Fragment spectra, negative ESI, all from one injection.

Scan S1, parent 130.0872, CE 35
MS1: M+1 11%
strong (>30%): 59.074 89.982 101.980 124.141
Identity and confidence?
Best ion formula, uncertain: C6H12NO2-. Some main peaks are unassigned, so the spectrum may be mixed. tR 10.1 min.

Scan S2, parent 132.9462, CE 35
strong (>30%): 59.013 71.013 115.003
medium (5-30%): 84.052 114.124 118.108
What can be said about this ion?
Not annotated. tR 10.1 min.

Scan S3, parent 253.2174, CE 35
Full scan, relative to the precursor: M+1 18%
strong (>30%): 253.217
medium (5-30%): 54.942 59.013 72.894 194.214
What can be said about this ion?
Best ion formula, uncertain: C16H29O2-. tR 10.1 min.

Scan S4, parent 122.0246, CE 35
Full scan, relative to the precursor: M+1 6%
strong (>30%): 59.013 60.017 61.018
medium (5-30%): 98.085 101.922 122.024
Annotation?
Best ion formula, uncertain: C6H4NO2-. This scan alone may not settle the call. tR 10.1 min.

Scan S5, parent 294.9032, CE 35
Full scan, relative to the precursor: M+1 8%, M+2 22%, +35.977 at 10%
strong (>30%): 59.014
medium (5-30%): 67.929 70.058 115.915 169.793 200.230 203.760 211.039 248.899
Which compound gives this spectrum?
Reads as salt cluster ion (C4H6O8ClK2-). This scan alone may not settle the call. Estimated probability 0.93. tR 10.0 min.

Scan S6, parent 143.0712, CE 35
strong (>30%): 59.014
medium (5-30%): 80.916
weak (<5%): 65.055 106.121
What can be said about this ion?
Likely formula C7H12O3 ([M-H]-, ion C7H11O3-). Estimated probability 0.88. The spectrum may be mixed. tR 10.0 min.
Peak assignments: 59.014 = C2H3O2- loss of C5H8O

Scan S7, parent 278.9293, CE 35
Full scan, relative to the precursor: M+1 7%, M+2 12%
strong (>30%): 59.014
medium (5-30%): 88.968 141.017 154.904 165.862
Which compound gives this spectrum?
Reads as salt cluster ion (C4H6O8ClNaK-). This scan alone may not settle the call. Estimated probability 0.94. tR 10.1 min.

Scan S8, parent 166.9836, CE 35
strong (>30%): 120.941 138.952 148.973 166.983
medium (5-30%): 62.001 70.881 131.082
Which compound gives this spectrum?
Likely inorganic or metal-containing ion. This scan alone may not settle the call. Estimated probability 0.78. tR 10.1 min.

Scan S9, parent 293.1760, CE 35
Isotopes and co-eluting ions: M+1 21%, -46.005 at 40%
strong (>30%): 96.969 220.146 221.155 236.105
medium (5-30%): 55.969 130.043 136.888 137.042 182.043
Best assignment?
The ion is C17H25O4-. This scan alone may not settle the call. Estimated probability 0.98. tR 10.1 min.
Peak assignments: 236.105 = C13H16O4-•; 221.155 = C14H21O2- loss of C3H4O2; 220.146 = C14H20O2-•

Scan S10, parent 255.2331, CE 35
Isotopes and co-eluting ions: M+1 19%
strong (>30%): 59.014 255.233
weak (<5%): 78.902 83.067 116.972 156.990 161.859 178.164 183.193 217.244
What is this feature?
Likely formula C16H32O2 ([M-H]-, ion C16H31O2-). This scan alone may not settle the call. Estimated probability 0.89. tR 10.1 min.
Possible structures for C16H32O2 [M-H]- (probability): Tetradecyl acetate, CCCCCCCCCCCCCCOC(C)=O: 0.13; tetradecan-2-yl acetate, CCCCCCCCCCCCC(C)OC(C)=O: 0.03; none of these: 0.84
Peak assignments: 255.233 = C16H31O2- precursor; 59.014 = C2H3O2- loss of C14H28

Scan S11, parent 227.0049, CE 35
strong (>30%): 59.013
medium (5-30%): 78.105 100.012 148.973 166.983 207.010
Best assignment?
Formula candidates: C6H11O5S2- (72% of fragment height). If right, neutral C6H12O5S2, [M-H]-. If C6H11O5S2-: fragments: 166.983 C4H7O3S2-, 148.973 C4H5O2S2-, 59.013 C2H3O2-. The spectrum may be mixed. tR 10.0 min.

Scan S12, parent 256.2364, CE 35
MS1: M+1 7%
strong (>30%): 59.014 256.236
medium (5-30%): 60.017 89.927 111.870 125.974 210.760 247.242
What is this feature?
The ion is C16H31O2-. The selected precursor is its M+1 isotope peak. Estimated probability 0.98. tR 10.0 min.

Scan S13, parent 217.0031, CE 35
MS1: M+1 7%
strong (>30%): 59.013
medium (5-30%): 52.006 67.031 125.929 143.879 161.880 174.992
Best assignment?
Precursor loses C2H2O to 174.992. Formula candidates: C4H11O6P2- (53% of fragment height). tR 10.1 min.

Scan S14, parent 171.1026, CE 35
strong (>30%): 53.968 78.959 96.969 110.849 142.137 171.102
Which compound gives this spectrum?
Best ion formula, uncertain: C9H15O3-. Some main peaks are unassigned, so the spectrum may be mixed. The spectrum may be mixed. tR 10.1 min.

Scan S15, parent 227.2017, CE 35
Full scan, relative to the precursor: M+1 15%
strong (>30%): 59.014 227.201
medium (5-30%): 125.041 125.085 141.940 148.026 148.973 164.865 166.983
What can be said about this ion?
The ion is C14H27O2-. This scan alone may not settle the call. Estimated probability 0.98. tR 10.0 min.
Possible structures for C14H28O2 [M-H]- (probability): Dodecyl acetate, CCCCCCCCCCCCOC(C)=O: 0.22; none of these: 0.78
Peak assignments: 227.201 = C14H27O2- precursor; 59.014 = C2H3O2- loss of C12H24

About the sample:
Organism or sample type: Vibrio cholerae
Instrument: Thermo Fusion Orbitrap
Study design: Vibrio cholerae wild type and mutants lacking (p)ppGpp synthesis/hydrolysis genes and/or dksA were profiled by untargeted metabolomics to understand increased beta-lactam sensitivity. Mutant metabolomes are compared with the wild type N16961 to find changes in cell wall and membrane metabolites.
Sample metadata: method: hilic neg; strain: N16961 background; material: bacterial cells; factor: mutanat; sample source: Bacterial origin
Data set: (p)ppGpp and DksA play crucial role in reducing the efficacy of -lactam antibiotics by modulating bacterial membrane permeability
